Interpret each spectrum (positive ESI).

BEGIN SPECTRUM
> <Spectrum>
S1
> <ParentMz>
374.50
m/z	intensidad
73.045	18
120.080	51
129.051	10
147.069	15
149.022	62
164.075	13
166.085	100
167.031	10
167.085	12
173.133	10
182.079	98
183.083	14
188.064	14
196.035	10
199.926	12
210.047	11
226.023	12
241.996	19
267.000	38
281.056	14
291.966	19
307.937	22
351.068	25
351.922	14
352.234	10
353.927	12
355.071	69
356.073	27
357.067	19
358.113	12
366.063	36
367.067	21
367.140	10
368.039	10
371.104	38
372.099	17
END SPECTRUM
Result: Reads as siloxane background ion. A better scan would help confirm this. It comes off at 5.8 min.

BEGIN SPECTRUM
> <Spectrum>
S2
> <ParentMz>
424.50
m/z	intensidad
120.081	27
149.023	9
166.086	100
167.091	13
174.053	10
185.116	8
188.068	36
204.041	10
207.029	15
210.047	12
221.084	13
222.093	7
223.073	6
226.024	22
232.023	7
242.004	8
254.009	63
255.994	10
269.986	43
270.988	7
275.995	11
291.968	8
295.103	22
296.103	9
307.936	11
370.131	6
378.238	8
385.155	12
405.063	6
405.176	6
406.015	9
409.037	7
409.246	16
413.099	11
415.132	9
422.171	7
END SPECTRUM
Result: Reads as siloxane background ion. A better scan would help confirm this. It comes off at 5.8 min.

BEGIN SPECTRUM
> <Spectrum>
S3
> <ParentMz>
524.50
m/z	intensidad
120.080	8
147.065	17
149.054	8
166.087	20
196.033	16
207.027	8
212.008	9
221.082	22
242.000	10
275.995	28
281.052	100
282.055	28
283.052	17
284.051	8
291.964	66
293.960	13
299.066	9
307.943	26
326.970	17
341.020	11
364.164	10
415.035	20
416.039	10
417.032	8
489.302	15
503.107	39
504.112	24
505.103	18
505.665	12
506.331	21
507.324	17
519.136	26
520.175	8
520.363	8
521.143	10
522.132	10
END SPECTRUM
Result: Reads as siloxane background ion. A better scan would help confirm this. It comes off at 5.8 min.

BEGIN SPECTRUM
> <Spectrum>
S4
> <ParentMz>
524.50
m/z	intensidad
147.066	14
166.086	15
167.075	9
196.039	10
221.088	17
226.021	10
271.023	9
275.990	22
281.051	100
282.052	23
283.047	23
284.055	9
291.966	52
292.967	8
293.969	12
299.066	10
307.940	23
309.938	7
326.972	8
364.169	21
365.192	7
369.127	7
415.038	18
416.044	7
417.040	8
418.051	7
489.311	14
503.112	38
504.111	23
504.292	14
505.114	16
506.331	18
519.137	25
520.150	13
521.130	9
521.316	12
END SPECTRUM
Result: Reads as siloxane background ion. A better scan would help confirm this. It comes off at 5.8 min.

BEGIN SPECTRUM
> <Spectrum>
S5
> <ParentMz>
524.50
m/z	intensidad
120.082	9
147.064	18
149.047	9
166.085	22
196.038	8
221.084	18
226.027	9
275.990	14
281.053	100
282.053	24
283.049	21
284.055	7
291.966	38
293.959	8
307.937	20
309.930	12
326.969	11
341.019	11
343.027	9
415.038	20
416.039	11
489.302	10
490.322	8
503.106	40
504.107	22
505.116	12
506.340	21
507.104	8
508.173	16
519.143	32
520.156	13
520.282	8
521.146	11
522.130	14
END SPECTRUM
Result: Reads as siloxane background ion. A better scan would help confirm this. It comes off at 5.8 min.

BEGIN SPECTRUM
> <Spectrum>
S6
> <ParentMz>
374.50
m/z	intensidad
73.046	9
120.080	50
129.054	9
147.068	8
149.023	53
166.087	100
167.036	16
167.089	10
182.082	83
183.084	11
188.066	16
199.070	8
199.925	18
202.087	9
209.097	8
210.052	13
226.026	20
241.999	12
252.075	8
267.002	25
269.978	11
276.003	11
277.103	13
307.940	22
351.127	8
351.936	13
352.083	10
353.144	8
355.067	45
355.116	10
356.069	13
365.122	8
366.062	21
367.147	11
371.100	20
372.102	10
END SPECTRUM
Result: Reads as siloxane background ion. A better scan would help confirm this. It comes off at 5.8 min.

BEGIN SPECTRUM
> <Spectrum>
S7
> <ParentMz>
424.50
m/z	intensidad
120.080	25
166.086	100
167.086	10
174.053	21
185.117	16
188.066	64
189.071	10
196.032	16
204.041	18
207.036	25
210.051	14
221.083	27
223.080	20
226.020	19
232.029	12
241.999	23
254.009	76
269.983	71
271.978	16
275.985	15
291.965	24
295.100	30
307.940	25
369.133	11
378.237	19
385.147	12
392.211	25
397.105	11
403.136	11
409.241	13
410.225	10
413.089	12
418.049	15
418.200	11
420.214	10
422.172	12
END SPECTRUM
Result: Reads as siloxane background ion. A better scan would help confirm this. It comes off at 5.8 min.

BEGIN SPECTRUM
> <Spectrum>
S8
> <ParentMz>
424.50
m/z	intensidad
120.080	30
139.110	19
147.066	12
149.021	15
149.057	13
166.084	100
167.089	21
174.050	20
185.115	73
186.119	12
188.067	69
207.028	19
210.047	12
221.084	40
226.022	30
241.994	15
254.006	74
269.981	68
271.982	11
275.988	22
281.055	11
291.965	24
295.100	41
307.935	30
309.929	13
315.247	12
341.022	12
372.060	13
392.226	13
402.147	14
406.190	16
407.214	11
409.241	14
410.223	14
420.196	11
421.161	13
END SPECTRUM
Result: Reads as siloxane background ion. A better scan would help confirm this. It comes off at 5.8 min.

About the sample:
Source: Homo sapiens
Instrument: TripleTOF 5600+
Material: serum
Clinical group: NASH without carcinoma
Method: SWATH positive mode
Project: Metabolomics and Lipidomics Screening Reveal Reprogrammed Signaling Pathways toward Cancer Development in Non-Alcoholic Steatohepatitis
